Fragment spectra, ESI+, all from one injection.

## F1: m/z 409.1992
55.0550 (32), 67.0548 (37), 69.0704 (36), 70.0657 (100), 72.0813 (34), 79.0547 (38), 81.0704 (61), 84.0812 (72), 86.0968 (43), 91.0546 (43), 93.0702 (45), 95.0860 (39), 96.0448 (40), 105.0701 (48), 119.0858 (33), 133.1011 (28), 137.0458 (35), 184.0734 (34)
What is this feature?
Low-mass fragments fit 133.1011 C10H13+, 119.0858 C9H11+, 105.0701 C8H9+, 96.0448 C5H6NO+, 95.0860 C7H11+, 93.0702 C7H9+, 91.0546 C7H7+, 86.0968 C5H12N+, 84.0812 C5H10N+, 81.0704 C6H9+, 79.0547 C6H7+, 72.0813 C4H10N+, 70.0657 C4H8N+, 69.0704 C5H9+, 67.0548 C5H7+, 55.0550 C4H7+. Possible markers: 91.0546 (benzyl or tropylium), 84.0812 (lysine or pipecolate immonium), 70.0657 (proline immonium). Formula: undetermined. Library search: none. tR 2.5 min.

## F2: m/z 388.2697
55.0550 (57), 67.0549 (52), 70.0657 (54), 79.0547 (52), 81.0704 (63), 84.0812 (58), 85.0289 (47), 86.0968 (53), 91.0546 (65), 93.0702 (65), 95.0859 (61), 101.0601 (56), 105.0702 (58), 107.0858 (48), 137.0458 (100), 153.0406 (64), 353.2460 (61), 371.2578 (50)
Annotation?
Ion formula probably C20H38NO6+. tR 2.5 min.
Peaks:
  153.0406 C4H9O6+
  137.0458 C4H9O5+
  107.0858 C8H11+
  105.0702 C8H9+
  101.0601 C5H9O2+
  95.0859 C7H11+
  93.0702 C7H9+
  91.0546 C7H7+
  85.0289 C4H5O2+
  81.0704 C6H9+
  79.0547 C6H7+
  67.0549 C5H7+
  55.0550 C4H7+

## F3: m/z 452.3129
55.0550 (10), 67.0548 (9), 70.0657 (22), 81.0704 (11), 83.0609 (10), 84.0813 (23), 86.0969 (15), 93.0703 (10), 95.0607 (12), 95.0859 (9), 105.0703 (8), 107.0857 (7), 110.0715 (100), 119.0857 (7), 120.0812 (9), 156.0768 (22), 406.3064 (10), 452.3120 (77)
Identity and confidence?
Ion C24H42N3O5+, likely [M+H]+ of C24H41N3O5; structure open. This scan alone may not settle the call. tR 2.5 min.
Possible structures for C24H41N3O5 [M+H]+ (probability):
  O=C(O)CCCCCCCCCCCCCCCCC(=O)NC(Cc1cnc[nH]1)C(=O)O (in silico) 7%
  O=C(CCCCCCCC1OC1CCCCCCCCO)NC(Cc1cnc[nH]1)C(=O)O (in silico) 4%
  something else 89%
Peaks:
  452.3120 C24H42N3O5+ precursor
  406.3064 C23H40N3O3+ loss of CH2O2
  156.0768 C6H10N3O2+
  120.0812 C8H10N+
  119.0857 C9H11+
  110.0715 C5H8N3+
  107.0857 C8H11+
  105.0703 C8H9+
  95.0859 C7H11+
  95.0607 C5H7N2+
  93.0703 C7H9+
  86.0969 C5H12N+
  84.0813 C5H10N+
  83.0609 C4H7N2+
  81.0704 C6H9+
  70.0657 C4H8N+
  67.0548 C5H7+
  55.0550 C4H7+

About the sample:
Sample origin: Mus musculus
Mass spectrometer: Q Exactive Plus
Intestine segment position: C
Health: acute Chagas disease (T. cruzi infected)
Material: large intestine tissue
Treatment: carnitine
Time: 10 days of treatment
Dataset: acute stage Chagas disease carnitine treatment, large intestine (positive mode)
